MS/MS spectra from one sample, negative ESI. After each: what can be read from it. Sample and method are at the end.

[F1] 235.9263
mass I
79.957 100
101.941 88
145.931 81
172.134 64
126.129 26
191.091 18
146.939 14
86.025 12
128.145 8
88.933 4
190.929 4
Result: Reads as inorganic or metal-containing ion. This scan alone may not settle the call. The spectrum may be mixed. It comes off at 4.2 min. Energy setting: 30.

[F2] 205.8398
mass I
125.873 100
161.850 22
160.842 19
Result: Reads as inorganic or metal-containing ion. It comes off at 4.3 min. Energy setting: 30.

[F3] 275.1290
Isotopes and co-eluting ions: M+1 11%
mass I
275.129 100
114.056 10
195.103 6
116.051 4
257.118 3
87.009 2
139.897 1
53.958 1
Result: Ion formula C16H19O4-; adduct and structure open. This scan alone may not settle the call. It comes off at 4.2 min. Energy setting: 30.

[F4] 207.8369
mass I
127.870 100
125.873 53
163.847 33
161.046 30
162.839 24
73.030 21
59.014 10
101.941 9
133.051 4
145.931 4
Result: Reads as inorganic or metal-containing ion. The spectrum may be mixed. It comes off at 4.3 min. Energy setting: 30.

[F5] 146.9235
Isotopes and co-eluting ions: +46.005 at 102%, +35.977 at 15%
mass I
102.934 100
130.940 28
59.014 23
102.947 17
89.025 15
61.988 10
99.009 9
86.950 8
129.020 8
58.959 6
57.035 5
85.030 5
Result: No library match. No confident formula. Mass differences fit CO2 to 102.934. It comes off at 4.3 min. Energy setting: 30.

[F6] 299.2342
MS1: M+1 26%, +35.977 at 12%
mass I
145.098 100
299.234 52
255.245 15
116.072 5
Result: Tentatively Lys-C10:0, CCCCCCCCCC(=O)NC(CCCCN)C(=O)O (C16H32N2O3, [M-H]-). Class: Carboxylic acids and derivatives. It comes off at 4.2 min. Energy setting: 30.
Chance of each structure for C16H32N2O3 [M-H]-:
- Lys-C10:0, CCCCCCCCCC(=O)NC(CCCCN)C(=O)O, p=63%
- C10:0 N-Acyl Lysine, CCCCCCCCCC(=O)NCCCCC(N)C(=O)O, p=4%
- other, p=33%
Annotated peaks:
- 116.072 C5H10NO2-
- 145.098 C6H13N2O2-
- 255.245 C15H31N2O- loss of CO2
- 299.234 C16H31N2O3- precursor

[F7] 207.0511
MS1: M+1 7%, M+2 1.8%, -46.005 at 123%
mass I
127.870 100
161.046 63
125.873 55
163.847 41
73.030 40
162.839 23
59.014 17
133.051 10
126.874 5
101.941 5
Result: Ion formula C7H11O7-; adduct and structure open. Much of the strong signal is not assigned to this ion. It comes off at 4.3 min. Energy setting: 30.

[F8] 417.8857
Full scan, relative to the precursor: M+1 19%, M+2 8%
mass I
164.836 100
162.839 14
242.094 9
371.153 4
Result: Reads as inorganic or metal-containing ion. It comes off at 4.2 min. Energy setting: 30.

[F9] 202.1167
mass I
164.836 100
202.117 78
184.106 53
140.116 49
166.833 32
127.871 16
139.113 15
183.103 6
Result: Ion formula C10H17O4-; adduct and structure open. The selected precursor is its M+1 isotope peak. The spectrum may be mixed. It comes off at 4.2 min. Energy setting: 30.

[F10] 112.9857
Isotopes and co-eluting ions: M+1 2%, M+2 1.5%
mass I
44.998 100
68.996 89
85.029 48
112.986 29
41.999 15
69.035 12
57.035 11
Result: Ion formula C2F3O2-; adduct and structure open. Much of the strong signal is not assigned to this ion. It comes off at 4.2 min. Energy setting: 30.

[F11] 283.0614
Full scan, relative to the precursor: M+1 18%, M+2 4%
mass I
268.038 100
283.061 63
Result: Tentatively biochanin A, COc1ccc(-c2coc3cc(O)cc(O)c3c2=O)cc1 or a related isomer (C16H12O5, [M-H]-). It comes off at 4.2 min. Energy setting: 30.
Chance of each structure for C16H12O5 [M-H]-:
- Prunetin, COc1cc(O)c2c(=O)c(-c3ccc(O)cc3)coc2c1, p=30%
- biochanin A, COc1ccc(-c2coc3cc(O)cc(O)c3c2=O)cc1, p=5%
- COc1cc(C=C2Oc3cc(O)ccc3C2=O)ccc1O, p=4%
- other, p=61%
Annotated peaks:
- 268.038 C15H8O5-•
- 283.061 C16H11O5- precursor

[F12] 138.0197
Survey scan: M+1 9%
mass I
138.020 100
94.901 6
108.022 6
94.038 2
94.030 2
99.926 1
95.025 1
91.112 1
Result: Ion C6H4NO3-, likely [M-H]- of C6H5NO3; structure open. It comes off at 4.3 min. Energy setting: 30.

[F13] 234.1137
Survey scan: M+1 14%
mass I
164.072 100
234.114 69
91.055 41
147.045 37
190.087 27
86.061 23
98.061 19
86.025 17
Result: Likely Phe-C4:0, CCCC(=O)NC(Cc1ccccc1)C(=O)O (C13H17NO3, [M-H]-). Class: Carboxylic acids and derivatives. It comes off at 4.3 min. Energy setting: 30.
Chance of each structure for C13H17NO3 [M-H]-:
- Phe-C4:0, CCCC(=O)NC(Cc1ccccc1)C(=O)O, p=82%
- 2-(2-methylpropanoylamino)-3-phenylpropanoic acid, CC(C)C(=O)NC(Cc1ccccc1)C(=O)O, p=10%
- other, p=8%
Annotated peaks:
- 86.025 C3H4NO2-
- 86.061 C4H8NO- from *NC(=O)CCC
- 91.055 C7H7- from *Cc1ccccc1
- 98.061 C5H8NO-
- 147.045 C9H7O2- from *C(Cc1ccccc1)C(=O)O
- 164.072 C9H10NO2- from *NC(Cc1ccccc1)C(=O)O
- 190.087 C11H12NO2- loss of C2H4O
- 234.114 C13H16NO3- precursor

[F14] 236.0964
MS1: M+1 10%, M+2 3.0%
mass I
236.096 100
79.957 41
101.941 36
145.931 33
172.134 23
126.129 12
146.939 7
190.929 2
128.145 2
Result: Ion C9H18NO4S-, likely [M-H]- of C9H19NO4S; structure open. It comes off at 4.2 min. Energy setting: 30.
Chance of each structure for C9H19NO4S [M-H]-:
- (dibutylamino)-oxomethanesulfonic acid, CCCCN(CCCC)C(=O)S(=O)(=O)O, p=45%
- other, p=55%
Annotated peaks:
- 126.129 C8H16N-
- 128.145 C8H18N-
- 172.134 C9H18NO2- loss of O2S
- 236.096 C9H18NO4S- precursor

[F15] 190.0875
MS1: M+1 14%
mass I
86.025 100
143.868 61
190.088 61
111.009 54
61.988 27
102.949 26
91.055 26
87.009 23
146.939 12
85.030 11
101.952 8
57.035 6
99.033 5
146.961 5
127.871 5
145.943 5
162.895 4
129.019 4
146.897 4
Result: Ion formula C11H12NO2-; adduct and structure open. Much of the strong signal is not assigned to this ion. It comes off at 4.2 min. Energy setting: 30.

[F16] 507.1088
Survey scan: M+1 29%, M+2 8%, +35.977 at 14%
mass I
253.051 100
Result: Best ion formula, uncertain: C30H19O8-. It comes off at 4.2 min. Energy setting: 30.
Annotated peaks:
- 253.051 C15H9O4-

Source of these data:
Organism: Lacticaseibacillus casei
Instrument: Thermo Orbitrap Exploris 120
Sample metadata: medium: MRS; time: 2 hours; treatment: hydrogen peroxide oxidative stress; genotype: wild type; material: bacterial cells; method: negative ion mode, reversed phase; dose: 1.5 mM
Dataset: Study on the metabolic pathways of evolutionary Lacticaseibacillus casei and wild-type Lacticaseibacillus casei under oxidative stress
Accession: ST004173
